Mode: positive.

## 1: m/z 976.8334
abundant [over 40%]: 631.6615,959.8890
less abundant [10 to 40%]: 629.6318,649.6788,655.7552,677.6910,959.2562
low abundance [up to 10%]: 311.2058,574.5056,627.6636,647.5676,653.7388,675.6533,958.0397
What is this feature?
Best ion formula, uncertain: C63H110NO6+. tR 4224 s.

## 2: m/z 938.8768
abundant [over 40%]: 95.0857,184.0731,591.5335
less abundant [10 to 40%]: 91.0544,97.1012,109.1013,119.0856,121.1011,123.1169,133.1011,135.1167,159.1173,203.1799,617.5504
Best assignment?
Low-mass fragments fit 159.1173 C12H15+, 135.1167 C10H15+, 133.1011 C10H13+, 123.1169 C9H15+, 121.1011 C9H13+, 119.0856 C9H11+, 109.1013 C8H13+, 97.1012 C7H13+, 95.0857 C7H11+, 91.0544 C7H7+. Often a marker: 91.0544 (benzyl or tropylium); isomers are possible. No formula scored well. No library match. tR 4233 s.

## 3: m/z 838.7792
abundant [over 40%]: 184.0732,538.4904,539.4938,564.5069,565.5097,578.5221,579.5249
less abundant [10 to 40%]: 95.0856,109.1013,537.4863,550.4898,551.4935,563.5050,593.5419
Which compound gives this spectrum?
Low-mass fragments fit 109.1013 C8H13+, 95.0856 C7H11+. No formula scored well. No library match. tR 4213 s.

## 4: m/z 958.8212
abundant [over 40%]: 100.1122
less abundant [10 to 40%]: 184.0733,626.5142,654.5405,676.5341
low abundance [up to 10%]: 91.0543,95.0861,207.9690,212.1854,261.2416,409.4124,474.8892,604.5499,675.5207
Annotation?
Probably PC 48:0, C56H112NO8P, as [M+H]+. tR 4237 s.
Annotated peaks: 654.5405 C35H77NO7P+; 626.5142 C33H73NO7P+; 261.2416 C15H33O3+; 184.0733 C5H15NO4P+; 100.1122 C6H14N+; 95.0861 C7H11+; 91.0543 C7H7+

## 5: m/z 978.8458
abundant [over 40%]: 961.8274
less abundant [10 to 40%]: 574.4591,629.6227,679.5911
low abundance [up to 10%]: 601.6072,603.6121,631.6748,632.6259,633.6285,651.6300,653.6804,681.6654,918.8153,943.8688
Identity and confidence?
The ion is C63H112NO6+. This scan alone may not settle the call. tR 4234 s.

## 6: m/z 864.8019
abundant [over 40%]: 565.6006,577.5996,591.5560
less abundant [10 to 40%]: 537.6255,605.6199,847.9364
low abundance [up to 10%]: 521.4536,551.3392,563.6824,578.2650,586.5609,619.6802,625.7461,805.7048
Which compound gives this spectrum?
The ion is C54H106NO6+. This scan alone may not settle the call. tR 4253 s.

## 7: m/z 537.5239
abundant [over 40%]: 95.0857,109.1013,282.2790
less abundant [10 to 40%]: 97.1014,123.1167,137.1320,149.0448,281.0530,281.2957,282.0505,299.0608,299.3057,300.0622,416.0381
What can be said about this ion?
Low-mass fragments fit 137.1320 C10H17+, 123.1167 C9H15+, 109.1013 C8H13+, 97.1014 C7H13+, 95.0857 C7H11+. No formula scored well. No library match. tR 4234 s.

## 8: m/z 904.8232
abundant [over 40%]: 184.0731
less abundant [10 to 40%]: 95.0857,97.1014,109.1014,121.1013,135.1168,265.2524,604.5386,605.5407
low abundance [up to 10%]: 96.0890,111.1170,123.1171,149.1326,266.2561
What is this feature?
Low-mass fragments fit 149.1326 C11H17+, 135.1168 C10H15+, 123.1171 C9H15+, 121.1013 C9H13+, 111.1170 C8H15+, 109.1014 C8H13+, 97.1014 C7H13+, 95.0857 C7H11+. No formula scored well. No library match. tR 4237 s.

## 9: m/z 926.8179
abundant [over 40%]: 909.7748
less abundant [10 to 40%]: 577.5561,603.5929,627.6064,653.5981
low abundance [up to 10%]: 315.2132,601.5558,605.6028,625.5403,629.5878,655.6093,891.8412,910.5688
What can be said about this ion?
The ion is C59H108NO6+. tR 4232 s.
Annotated peaks: 629.5878 C42H77O3+; 627.6064 C43H79O2+; 625.5403 C38H73O6+; 605.6028 C44H77+; 577.5561 C38H73O3+

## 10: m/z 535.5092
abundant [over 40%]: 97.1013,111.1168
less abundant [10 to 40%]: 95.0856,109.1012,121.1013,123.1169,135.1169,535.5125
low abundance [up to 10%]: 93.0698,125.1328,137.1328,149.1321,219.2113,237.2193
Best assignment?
Best ion formula, uncertain: C35H67O3+. tR 4226 s.
Annotated peaks: 535.5125 C35H67O3+ (precursor); 219.2113 C16H27+; 149.1321 C11H17+; 137.1328 C10H17+; 135.1169 C10H15+; 125.1328 C9H17+; 123.1169 C9H15+; 121.1013 C9H13+; 111.1168 C8H15+; 109.1012 C8H13+; 97.1013 C7H13+; 95.0856 C7H11+; 93.0698 C7H9+

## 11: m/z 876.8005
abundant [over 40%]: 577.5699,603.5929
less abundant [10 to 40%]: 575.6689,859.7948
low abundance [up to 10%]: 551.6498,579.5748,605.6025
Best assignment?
The ion is C55H106NO6+. This scan alone may not settle the call. Much of the strong signal is not assigned to this ion. tR 4252 s.

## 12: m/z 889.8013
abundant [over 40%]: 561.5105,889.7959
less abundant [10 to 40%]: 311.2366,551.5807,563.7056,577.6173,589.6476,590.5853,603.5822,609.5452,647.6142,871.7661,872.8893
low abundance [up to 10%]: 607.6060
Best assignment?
Best ion formula, uncertain: C56H106NO6+. The selected precursor is its M+1 isotope peak. tR 4214 s.

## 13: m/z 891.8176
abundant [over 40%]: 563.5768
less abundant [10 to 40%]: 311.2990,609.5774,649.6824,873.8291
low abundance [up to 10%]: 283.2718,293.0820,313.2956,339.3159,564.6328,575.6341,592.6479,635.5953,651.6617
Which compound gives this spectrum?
Best ion formula, uncertain: C56H108NO6+. tR 4252 s.

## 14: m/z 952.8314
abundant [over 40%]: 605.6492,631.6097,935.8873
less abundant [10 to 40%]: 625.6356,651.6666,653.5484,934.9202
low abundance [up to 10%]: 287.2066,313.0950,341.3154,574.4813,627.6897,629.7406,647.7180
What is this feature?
Best ion formula, uncertain: C61H110NO6+. tR 4253 s.

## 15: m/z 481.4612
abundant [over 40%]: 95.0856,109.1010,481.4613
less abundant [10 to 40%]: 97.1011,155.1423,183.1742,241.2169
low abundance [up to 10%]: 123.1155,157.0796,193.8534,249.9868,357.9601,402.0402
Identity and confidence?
Tentative formulas, best first: C31H61O3+ 0.79. Top candidate: [M+H]+ of C31H60O3. Assuming C31H61O3+: assigned ions: 241.2169 C15H29O2+, 183.1742 C12H23O+, 155.1423 C10H19O+, 109.1010 C8H13+, 97.1011 C7H13+, 95.0856 C7H11+. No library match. tR 4228 s.

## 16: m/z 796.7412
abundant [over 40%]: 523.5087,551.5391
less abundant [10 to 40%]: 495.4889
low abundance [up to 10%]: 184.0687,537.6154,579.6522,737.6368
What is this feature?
Best ion formula, uncertain: C49H98NO6+. tR 4196 s.
Annotated peaks: 551.5391 C36H71O3+; 523.5087 C34H67O3+

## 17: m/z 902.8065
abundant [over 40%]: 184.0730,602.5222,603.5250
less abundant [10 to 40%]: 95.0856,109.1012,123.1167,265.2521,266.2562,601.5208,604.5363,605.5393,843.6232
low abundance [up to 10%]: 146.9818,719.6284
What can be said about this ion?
Low-mass fragments fit 123.1167 C9H15+, 109.1012 C8H13+, 95.0856 C7H11+. No formula scored well. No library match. tR 4199 s.

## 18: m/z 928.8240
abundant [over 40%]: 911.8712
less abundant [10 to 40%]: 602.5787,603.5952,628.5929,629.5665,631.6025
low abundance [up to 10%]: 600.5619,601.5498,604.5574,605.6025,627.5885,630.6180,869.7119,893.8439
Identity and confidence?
Best ion formula, uncertain: C59H108NO6+. The selected precursor is its M+2 isotope peak. tR 4213 s.

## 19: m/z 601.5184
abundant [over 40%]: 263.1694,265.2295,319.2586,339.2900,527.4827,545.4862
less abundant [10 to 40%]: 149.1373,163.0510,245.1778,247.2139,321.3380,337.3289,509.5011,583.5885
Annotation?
Best ion formula, uncertain: C39H69O4+. This scan alone may not settle the call. tR 4206 s.

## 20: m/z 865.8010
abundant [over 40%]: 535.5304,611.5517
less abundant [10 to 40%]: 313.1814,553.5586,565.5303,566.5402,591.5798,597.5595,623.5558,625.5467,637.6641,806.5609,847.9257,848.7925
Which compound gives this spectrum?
Best ion formula, uncertain: C53H105N2O6+. This ion alone may not settle the call. tR 4223 s.

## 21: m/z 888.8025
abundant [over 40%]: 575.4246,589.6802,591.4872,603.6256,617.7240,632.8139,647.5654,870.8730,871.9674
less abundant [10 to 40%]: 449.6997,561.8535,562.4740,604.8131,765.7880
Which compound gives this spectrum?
Best ion formula, uncertain: C56H106NO6+. tR 4217 s.

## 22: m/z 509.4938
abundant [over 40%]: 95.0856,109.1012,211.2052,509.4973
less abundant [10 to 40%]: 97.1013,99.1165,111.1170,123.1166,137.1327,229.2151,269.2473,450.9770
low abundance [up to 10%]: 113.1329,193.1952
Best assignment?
Tentative formulas, best first: C33H65O3+ 0.82. Top candidate: [M+H]+ of C33H64O3. Assuming C33H65O3+: peaks explained: 269.2473 C17H33O2+, 211.2052 C14H27O+, 193.1952 C14H25+, 137.1327 C10H17+, 123.1166 C9H15+, 113.1329 C8H17+, 111.1170 C8H15+, 109.1012 C8H13+, 99.1165 C7H15+, 97.1013 C7H13+, 95.0856 C7H11+. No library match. tR 4222 s.

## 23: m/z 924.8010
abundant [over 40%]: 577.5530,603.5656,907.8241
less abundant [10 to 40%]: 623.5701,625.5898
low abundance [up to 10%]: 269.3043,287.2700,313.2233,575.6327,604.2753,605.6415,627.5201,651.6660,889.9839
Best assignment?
Best ion formula, uncertain: C59H106NO6+. tR 4205 s.

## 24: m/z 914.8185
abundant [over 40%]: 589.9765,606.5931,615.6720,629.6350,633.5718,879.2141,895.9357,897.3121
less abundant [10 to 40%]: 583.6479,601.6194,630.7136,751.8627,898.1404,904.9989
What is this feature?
Best ion formula, uncertain: C58H108NO6+. tR 4227 s.

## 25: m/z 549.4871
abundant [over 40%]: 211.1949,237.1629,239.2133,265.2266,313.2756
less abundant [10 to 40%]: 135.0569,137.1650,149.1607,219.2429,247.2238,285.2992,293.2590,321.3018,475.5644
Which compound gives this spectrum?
The ion is C35H65O4+. This scan alone may not settle the call. tR 4202 s.

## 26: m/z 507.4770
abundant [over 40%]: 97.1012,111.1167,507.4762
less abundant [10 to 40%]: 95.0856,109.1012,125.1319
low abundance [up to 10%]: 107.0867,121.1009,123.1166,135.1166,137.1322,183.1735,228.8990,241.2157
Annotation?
Tentative formulas, best first: C33H63O3+ 0.90. Top candidate: [M+H]+ of C33H62O3. Assuming C33H63O3+: peaks explained: 183.1735 C12H23O+, 137.1322 C10H17+, 135.1166 C10H15+, 125.1319 C9H17+, 123.1166 C9H15+, 121.1009 C9H13+, 111.1167 C8H15+, 109.1012 C8H13+, 97.1012 C7H13+, 95.0856 C7H11+. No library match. tR 4229 s.

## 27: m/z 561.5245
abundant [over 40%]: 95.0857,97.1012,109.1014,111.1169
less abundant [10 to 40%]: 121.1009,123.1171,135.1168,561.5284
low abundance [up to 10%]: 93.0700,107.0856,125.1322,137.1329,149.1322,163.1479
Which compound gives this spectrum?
Tentative formulas, best first: C37H69O3+ 0.84. Assuming C37H69O3+: fragments: 163.1479 C12H19+, 149.1322 C11H17+, 137.1329 C10H17+, 135.1168 C10H15+, 125.1322 C9H17+, 123.1171 C9H15+, 121.1009 C9H13+, 111.1169 C8H15+, 109.1014 C8H13+, 107.0856 C8H11+, 97.1012 C7H13+, 95.0857 C7H11+, 93.0700 C7H9+. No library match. tR 4233 s.

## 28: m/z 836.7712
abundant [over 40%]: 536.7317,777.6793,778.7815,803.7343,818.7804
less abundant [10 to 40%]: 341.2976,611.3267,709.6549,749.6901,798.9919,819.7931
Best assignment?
The ion is C52H102NO6+. This scan alone may not settle the call. tR 4206 s.

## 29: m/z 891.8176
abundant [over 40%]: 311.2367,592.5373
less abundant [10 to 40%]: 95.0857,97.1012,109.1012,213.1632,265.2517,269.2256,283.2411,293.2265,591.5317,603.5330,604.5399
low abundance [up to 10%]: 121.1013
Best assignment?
Best ion formula, uncertain: C56H108NO6+. tR 4252 s.

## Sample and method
Organism: Homo sapiens
Acquired on: LTQ Orbitrap Velos
Preparation in this study: MPLEx chloroform/methanol extraction of cell monolayers; lipid (organic) phase analysed by LC-MS/MS on an LTQ Orbitrap Velos, positive mode, C18 (HSST3) column.
Sample metadata: material: cultured lung cells, lipid extract; extract: MPLEx chloroform/methanol, organic phase (lipids); treatment: mock infection; time: 7 h; method: lipidomics LC-MS/MS, positive mode, C18 column, LTQ Orbitrap Velos; strain: Calu-3
Title: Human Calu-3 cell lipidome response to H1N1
